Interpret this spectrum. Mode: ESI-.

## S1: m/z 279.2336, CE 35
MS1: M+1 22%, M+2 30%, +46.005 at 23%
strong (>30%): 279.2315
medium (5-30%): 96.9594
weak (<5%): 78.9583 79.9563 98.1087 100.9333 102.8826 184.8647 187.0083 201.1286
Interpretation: Tentative composition C18H31O2-. Elutes at 673 s.

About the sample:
Organism: Homo sapiens
Instrument: Thermo Fusion Tribrid Orbitrap
Study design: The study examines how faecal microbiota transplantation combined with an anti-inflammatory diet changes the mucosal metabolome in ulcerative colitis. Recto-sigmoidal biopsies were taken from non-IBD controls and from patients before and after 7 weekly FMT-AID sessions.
Treatment: none (non-IBD control)
Clinical group: non-IBD control
Material: colon biopsy
This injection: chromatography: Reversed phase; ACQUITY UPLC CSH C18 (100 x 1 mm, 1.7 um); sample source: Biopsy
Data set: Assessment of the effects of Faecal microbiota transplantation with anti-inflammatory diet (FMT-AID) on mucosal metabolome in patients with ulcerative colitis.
